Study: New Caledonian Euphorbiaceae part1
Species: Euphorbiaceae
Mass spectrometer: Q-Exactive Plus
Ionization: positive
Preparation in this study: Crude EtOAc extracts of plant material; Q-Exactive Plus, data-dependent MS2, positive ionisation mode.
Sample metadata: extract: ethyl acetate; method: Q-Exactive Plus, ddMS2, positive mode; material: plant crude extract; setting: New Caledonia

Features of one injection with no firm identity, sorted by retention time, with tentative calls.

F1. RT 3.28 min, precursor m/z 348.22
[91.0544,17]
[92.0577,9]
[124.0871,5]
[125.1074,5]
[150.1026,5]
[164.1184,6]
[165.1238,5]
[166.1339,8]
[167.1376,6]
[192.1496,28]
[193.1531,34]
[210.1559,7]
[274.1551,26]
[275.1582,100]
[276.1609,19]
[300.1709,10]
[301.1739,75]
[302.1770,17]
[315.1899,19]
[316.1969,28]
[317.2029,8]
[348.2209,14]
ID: Fragments with one fitting formula: 166.1339 C9H16N3+, 164.1184 C9H14N3+, 150.1026 C8H12N3+, 124.0871 C6H10N3+, 91.0544 C7H7+.

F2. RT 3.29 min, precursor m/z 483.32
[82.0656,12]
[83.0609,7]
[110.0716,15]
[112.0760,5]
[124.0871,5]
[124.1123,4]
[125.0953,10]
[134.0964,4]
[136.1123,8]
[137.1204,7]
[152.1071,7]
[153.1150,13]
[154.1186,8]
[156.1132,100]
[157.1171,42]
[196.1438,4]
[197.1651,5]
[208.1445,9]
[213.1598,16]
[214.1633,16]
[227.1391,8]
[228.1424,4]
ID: Fragments with one fitting formula: 156.1132 C7H14N3O+, 152.1071 C9H14NO+, 136.1123 C9H14N+, 83.0609 C4H7N2+, 82.0656 C5H8N+.

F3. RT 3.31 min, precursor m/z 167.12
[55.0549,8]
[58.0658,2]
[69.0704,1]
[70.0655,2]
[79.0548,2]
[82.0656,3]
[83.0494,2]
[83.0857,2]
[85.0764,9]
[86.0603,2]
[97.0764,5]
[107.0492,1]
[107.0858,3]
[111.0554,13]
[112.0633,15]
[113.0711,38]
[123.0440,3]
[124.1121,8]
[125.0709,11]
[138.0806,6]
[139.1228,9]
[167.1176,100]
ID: Fragments with one fitting formula: 113.0711 C5H9N2O+, 107.0858 C8H11+, 97.0764 C5H9N2+, 86.0603 C4H8NO+, 85.0764 C4H9N2+, 82.0656 C5H8N+, 55.0549 C4H7+.

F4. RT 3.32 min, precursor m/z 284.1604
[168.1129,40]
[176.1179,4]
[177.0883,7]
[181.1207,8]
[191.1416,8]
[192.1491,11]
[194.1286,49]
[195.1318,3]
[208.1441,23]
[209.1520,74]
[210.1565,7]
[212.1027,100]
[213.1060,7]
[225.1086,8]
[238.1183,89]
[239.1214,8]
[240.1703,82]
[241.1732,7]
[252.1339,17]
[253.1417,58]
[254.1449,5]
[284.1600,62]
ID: Fragments with one fitting formula: 168.1129 C8H14N3O+.

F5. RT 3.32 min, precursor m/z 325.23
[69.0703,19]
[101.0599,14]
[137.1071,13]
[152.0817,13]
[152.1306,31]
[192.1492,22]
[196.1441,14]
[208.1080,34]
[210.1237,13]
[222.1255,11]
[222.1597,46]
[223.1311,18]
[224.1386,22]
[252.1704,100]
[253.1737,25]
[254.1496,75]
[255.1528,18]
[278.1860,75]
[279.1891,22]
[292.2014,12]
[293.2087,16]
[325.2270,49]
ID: Fragments with one fitting formula: 137.1071 C8H13N2+, 101.0599 C5H9O2+, 69.0703 C5H9+.

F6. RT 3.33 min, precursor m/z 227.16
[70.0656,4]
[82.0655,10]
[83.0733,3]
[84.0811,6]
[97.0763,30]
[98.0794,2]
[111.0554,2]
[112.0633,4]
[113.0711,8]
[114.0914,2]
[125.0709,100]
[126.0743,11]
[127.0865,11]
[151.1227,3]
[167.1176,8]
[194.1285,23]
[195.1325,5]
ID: Fragments with one fitting formula: 82.0655 C5H8N+.

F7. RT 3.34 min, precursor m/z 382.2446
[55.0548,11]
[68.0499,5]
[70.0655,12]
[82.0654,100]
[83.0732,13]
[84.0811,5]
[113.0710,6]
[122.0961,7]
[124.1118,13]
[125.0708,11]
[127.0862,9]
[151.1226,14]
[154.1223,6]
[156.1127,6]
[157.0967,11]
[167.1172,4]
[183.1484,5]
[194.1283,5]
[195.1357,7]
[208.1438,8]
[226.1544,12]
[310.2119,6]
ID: Fragments with one fitting formula: 156.1127 C7H14N3O+, 151.1226 C9H15N2+, 124.1118 C8H14N+, 122.0961 C8H12N+, 113.0710 C5H9N2O+, 84.0811 C5H10N+, 82.0654 C5H8N+, 70.0655 C4H8N+, 55.0548 C4H7+.

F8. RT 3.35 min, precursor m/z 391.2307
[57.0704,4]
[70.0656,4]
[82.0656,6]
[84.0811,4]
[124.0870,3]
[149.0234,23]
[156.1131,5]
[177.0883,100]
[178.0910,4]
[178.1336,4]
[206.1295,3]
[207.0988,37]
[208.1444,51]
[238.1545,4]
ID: Fragments with one fitting formula: 156.1131 C7H14N3O+, 82.0656 C5H8N+.

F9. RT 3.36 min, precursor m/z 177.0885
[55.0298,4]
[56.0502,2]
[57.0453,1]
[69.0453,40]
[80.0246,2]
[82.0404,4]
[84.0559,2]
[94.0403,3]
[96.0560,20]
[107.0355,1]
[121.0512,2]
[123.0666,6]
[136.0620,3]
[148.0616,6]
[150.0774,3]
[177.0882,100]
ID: Fragments with one fitting formula: 136.0620 C5H6N5+, 123.0666 C5H7N4+, 121.0512 C5H5N4+, 69.0453 C3H5N2+, 56.0502 C3H6N+, 55.0298 C2H3N2+.

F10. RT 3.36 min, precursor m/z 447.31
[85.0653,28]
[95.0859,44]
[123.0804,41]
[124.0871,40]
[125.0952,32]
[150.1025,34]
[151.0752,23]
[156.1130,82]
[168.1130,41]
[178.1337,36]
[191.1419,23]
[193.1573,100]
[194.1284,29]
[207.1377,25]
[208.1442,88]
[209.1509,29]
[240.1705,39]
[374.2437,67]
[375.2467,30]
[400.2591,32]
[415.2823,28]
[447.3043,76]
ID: Fragments with one fitting formula: 168.1130 C8H14N3O+, 156.1130 C7H14N3O+, 150.1025 C8H12N3+, 124.0871 C6H10N3+, 95.0859 C7H11+, 85.0653 C5H9O+.

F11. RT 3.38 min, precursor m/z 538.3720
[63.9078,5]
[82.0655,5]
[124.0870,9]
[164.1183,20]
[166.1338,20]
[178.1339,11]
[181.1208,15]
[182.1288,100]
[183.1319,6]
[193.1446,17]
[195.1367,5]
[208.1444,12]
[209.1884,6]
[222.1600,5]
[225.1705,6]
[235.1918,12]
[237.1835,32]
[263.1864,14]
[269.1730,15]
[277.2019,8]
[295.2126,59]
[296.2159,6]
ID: Fragments with one fitting formula: 166.1338 C9H16N3+, 164.1183 C9H14N3+, 124.0870 C6H10N3+, 82.0655 C5H8N+.

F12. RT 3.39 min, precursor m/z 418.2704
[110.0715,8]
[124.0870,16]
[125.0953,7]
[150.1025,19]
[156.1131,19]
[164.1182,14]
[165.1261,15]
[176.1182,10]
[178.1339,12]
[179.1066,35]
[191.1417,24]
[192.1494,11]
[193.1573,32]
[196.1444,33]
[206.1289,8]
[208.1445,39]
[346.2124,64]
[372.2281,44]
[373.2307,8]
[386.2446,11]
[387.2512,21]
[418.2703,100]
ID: Fragments with one fitting formula: 164.1182 C9H14N3+, 156.1131 C7H14N3O+, 150.1025 C8H12N3+, 124.0870 C6H10N3+, 110.0715 C5H8N3+.

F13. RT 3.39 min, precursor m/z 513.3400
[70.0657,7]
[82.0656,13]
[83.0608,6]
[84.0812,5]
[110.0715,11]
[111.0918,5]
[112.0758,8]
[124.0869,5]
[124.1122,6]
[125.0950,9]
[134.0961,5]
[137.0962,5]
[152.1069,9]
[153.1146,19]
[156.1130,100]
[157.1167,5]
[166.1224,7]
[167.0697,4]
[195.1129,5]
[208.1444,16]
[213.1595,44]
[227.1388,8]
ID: Fragments with one fitting formula: 156.1130 C7H14N3O+, 137.0962 C9H13O+, 134.0961 C9H12N+, 124.1122 C8H14N+, 124.0869 C6H10N3+, 112.0758 C6H10NO+, 111.0918 C6H11N2+, 110.0715 C5H8N3+, 84.0812 C5H10N+, 83.0608 C4H7N2+, 82.0656 C5H8N+, 70.0657 C4H8N+.

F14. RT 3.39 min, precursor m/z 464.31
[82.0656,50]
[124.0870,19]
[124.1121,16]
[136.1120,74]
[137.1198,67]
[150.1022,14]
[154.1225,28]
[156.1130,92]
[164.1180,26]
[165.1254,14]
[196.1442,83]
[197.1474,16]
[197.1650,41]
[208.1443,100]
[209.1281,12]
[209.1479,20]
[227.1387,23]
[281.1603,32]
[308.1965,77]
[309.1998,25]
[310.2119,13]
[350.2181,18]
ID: Fragments with one fitting formula: 164.1180 C9H14N3+, 156.1130 C7H14N3O+, 150.1022 C8H12N3+, 136.1120 C9H14N+, 124.1121 C8H14N+, 124.0870 C6H10N3+, 82.0656 C5H8N+.

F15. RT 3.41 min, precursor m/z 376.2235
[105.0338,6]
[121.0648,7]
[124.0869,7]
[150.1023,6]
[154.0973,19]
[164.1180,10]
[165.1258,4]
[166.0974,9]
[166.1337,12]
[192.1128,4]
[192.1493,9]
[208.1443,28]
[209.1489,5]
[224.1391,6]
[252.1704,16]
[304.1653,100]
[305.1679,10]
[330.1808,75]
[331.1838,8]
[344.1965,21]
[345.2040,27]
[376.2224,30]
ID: Fragments with one fitting formula: 166.1337 C9H16N3+, 166.0974 C8H12N3O+, 164.1180 C9H14N3+, 154.0973 C7H12N3O+, 150.1023 C8H12N3+, 124.0869 C6H10N3+.

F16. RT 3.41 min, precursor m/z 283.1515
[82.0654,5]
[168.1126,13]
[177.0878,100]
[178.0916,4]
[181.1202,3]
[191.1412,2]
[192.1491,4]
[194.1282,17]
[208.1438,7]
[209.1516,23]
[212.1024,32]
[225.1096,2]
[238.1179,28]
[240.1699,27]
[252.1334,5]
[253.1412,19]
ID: Fragments with one fitting formula: 168.1126 C8H14N3O+, 82.0654 C5H8N+.

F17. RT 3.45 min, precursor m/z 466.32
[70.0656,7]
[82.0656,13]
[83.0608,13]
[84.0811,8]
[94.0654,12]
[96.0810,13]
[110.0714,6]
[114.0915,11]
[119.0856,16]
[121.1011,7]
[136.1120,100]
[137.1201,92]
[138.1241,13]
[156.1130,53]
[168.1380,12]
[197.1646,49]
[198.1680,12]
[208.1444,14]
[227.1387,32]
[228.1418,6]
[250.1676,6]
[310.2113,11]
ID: Fragments with one fitting formula: 156.1130 C7H14N3O+, 136.1120 C9H14N+, 121.1011 C9H13+, 119.0856 C9H11+, 114.0915 C6H12NO+, 110.0714 C5H8N3+, 96.0810 C6H10N+, 94.0654 C6H8N+, 84.0811 C5H10N+, 83.0608 C4H7N2+, 82.0656 C5H8N+, 70.0656 C4H8N+.

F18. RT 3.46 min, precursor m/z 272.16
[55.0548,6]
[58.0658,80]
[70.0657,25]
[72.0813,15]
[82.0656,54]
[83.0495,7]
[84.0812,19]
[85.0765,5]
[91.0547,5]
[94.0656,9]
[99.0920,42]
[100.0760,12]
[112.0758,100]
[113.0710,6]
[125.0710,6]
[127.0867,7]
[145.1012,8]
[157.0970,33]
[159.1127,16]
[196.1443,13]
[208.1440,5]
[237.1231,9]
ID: Fragments with one fitting formula: 127.0867 C6H11N2O+, 125.0710 C6H9N2O+, 113.0710 C5H9N2O+, 112.0758 C6H10NO+, 100.0760 C5H10NO+, 99.0920 C5H11N2+, 94.0656 C6H8N+, 91.0547 C7H7+, 85.0765 C4H9N2+, 84.0812 C5H10N+, 83.0495 C5H7O+, 82.0656 C5H8N+, 72.0813 C4H10N+, 70.0657 C4H8N+, 58.0658 C3H8N+, 55.0548 C4H7+.

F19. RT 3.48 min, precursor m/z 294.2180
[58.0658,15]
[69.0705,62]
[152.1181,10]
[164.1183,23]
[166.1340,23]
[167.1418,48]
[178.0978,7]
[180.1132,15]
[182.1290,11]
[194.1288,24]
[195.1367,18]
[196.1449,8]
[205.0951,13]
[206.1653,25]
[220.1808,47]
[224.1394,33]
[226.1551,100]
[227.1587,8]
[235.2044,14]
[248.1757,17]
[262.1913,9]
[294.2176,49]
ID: Fragments with one fitting formula: 166.1340 C9H16N3+, 164.1183 C9H14N3+, 152.1181 C8H14N3+, 69.0705 C5H9+, 58.0658 C3H8N+.

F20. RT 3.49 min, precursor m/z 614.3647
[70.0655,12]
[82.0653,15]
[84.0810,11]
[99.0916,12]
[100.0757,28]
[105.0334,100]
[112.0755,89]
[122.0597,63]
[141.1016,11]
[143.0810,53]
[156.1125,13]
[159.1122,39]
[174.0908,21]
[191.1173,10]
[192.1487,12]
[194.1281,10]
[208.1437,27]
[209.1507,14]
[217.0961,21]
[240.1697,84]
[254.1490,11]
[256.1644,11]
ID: Fragments with one fitting formula: 143.0810 C6H11N2O2+, 100.0757 C5H10NO+, 99.0916 C5H11N2+, 84.0810 C5H10N+, 82.0653 C5H8N+, 70.0655 C4H8N+.

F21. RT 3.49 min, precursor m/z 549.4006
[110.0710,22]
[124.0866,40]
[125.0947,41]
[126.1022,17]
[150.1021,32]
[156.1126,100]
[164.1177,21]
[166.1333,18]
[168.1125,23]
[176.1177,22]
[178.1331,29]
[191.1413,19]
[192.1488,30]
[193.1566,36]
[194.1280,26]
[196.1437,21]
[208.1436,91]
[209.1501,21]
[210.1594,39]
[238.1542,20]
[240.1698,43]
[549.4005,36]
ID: Fragments with one fitting formula: 164.1177 C9H14N3+, 156.1126 C7H14N3O+, 150.1021 C8H12N3+, 126.1022 C6H12N3+, 124.0866 C6H10N3+, 110.0710 C5H8N3+.

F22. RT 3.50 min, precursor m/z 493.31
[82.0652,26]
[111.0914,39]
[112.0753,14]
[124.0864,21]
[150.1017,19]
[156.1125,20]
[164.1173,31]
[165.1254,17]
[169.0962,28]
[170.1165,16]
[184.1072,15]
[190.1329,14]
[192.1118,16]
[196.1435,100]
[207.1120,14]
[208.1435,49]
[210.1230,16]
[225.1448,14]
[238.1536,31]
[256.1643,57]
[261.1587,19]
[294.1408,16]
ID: Fragments with one fitting formula: 124.0864 C6H10N3+, 111.0914 C6H11N2+, 82.0652 C5H8N+.
